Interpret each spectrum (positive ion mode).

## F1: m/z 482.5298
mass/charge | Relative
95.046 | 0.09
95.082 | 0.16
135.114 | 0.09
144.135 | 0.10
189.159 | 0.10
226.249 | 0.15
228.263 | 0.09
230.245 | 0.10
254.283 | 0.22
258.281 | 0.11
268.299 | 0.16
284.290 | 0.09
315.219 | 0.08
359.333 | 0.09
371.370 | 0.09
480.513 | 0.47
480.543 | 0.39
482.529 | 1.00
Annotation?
Ion formula C32H68NO+; adduct and structure open. This scan alone may not settle the call. RT 10.0 min.

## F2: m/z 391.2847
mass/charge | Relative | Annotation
97.097 | 0.06 | 
109.100 | 0.10 | C8H13+
112.049 | 0.09 | 
121.026 | 0.07 | 
136.093 | 0.06 | 
140.116 | 0.07 | 
148.894 | 0.06 | 
149.023 | 1.00 | C8H5O3+
151.146 | 0.06 | 
167.030 | 0.07 | 
188.091 | 0.08 | 
233.012 | 0.06 | 
275.234 | 0.06 | 
319.262 | 0.07 | C21H35O2+ (C3H4O2 lost)
329.176 | 0.06 | 
345.308 | 0.10 | 
389.344 | 0.07 | 
391.280 | 0.09 | precursor
What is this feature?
C24H39O4+; most likely C24H38O4 as [M+H]+. No structure assigned. (p = 0.89). RT 10.1 min.
Structure candidates for C24H38O4 [M+H]+, most likely first: 2-O-octan-3-yl 1-O-octyl benzene-1,2-dicarboxylate, CCCCCCCCOC(=O)c1ccccc1C(=O)OC(CC)CCCCC, p=5% | CCCCCCC(C)OC(=O)c1ccccc1C(=O)OC(C)CCCCCC, p=4% | CCCCCCCCOC(=O)c1ccccc1C(=O)OC(C)CCCC(C)C, p=4% | other, p=87%

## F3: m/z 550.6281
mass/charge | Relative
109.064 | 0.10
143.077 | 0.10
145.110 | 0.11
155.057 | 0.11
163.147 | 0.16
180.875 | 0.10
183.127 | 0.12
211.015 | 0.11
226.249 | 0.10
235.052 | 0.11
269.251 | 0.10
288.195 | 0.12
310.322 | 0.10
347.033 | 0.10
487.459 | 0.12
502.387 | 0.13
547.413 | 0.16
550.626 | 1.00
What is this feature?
Ion formula probably C38H80N+. Some main peaks are unassigned, so the spectrum may be mixed. RT 10.1 min.

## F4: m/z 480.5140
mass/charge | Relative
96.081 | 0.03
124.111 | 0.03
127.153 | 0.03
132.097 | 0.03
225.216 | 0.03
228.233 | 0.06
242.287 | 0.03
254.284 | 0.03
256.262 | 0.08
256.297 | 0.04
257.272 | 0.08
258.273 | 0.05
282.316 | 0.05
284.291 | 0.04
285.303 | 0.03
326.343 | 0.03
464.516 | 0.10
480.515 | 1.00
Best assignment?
Ion formula probably C32H66NO+. RT 10.2 min.

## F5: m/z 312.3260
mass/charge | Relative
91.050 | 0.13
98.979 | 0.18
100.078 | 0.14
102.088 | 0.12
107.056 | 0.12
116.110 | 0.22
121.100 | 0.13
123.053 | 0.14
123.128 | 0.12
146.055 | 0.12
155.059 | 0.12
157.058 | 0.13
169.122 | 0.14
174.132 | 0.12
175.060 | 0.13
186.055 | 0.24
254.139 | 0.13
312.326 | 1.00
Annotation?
Ion formula probably C20H42NO+. This scan alone may not settle the call. Some main peaks are unassigned, so the spectrum may be mixed. RT 10.2 min.

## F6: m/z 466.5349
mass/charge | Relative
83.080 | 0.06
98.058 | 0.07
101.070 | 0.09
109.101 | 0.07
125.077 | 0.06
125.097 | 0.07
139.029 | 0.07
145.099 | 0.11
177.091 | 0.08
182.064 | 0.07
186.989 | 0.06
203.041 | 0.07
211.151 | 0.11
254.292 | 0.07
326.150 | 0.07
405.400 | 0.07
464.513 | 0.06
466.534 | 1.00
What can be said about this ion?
Ion formula probably C32H68N+. RT 10.3 min.

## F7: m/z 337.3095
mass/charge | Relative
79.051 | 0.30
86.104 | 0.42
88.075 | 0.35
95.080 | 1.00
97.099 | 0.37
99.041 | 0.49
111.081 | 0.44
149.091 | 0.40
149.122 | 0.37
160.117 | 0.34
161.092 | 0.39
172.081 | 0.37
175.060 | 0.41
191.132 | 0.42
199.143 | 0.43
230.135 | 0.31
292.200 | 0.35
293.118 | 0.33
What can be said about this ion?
Ion formula probably C22H41O2+. This scan alone may not settle the call. Some main peaks are unassigned, so the spectrum may be mixed. RT 10.4 min.

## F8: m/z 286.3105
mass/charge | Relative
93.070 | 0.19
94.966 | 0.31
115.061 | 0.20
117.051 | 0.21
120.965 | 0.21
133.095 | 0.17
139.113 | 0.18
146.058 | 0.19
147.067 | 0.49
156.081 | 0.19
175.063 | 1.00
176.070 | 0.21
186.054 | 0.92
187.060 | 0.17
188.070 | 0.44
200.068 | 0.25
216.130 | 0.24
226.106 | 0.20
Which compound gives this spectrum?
Ion formula probably C18H40NO+. Some main peaks are unassigned, so the spectrum may be mixed. RT 10.4 min.

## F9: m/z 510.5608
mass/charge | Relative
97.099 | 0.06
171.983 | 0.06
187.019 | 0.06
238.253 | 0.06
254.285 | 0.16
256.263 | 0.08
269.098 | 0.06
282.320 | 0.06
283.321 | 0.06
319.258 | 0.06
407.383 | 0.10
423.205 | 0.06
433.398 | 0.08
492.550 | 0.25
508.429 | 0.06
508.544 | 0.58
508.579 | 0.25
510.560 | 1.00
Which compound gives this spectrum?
Ion formula probably C34H72NO+. RT 10.5 min.

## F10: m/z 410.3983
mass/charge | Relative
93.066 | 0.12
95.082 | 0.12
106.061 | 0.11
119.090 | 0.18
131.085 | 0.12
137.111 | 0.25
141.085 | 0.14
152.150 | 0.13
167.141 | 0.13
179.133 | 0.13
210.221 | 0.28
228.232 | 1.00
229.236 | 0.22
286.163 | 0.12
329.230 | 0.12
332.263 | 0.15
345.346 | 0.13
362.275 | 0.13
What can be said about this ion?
Ion formula probably C26H52NO2+. Some main peaks are unassigned, so the spectrum may be mixed. RT 10.7 min.

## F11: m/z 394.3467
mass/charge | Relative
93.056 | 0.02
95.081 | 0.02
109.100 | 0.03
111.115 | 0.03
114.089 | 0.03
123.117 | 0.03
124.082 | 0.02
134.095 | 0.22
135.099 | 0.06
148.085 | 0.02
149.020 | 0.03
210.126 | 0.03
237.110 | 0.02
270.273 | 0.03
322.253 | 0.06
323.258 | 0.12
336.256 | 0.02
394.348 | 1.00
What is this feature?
Ion formula probably C28H44N+. RT 10.9 min.

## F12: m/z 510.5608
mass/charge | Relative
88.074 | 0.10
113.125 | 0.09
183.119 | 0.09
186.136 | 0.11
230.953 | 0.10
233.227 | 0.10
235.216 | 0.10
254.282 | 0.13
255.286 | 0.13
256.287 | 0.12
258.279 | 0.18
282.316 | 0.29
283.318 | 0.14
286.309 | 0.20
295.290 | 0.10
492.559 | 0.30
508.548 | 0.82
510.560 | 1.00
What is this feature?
Ion formula probably C34H72NO+. RT 11.1 min.

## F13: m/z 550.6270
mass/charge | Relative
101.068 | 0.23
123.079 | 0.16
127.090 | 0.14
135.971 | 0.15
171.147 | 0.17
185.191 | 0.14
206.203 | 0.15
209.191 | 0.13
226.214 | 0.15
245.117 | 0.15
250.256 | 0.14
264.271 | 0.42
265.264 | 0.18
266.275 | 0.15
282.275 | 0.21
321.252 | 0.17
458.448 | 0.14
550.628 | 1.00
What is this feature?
Ion formula probably C38H80N+. This scan alone may not settle the call. Some main peaks are unassigned, so the spectrum may be mixed. RT 11.2 min.

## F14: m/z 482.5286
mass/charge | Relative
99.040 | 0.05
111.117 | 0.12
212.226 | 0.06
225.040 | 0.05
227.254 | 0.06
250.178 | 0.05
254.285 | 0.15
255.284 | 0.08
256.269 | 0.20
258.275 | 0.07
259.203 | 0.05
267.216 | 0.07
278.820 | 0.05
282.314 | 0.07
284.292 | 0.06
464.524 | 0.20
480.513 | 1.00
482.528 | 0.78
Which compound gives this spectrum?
Ion formula C32H68NO+; adduct and structure open. This scan alone may not settle the call. RT 11.2 min.

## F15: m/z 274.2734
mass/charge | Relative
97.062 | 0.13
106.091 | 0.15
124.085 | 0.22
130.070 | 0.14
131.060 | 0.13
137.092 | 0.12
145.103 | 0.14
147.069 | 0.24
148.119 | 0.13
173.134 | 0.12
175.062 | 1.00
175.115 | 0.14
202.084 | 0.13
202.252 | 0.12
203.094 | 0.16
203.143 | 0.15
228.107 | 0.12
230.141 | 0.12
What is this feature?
Ion formula probably C16H36NO2+. Some main peaks are unassigned, so the spectrum may be mixed. RT 11.2 min.

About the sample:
Source: Pseudomonas aeruginosa
Acquired on: maXis
Strain: PAO1
Treatment: bicarbonate
Project: Bicarbonate and Pseudomonas 3D
Accession: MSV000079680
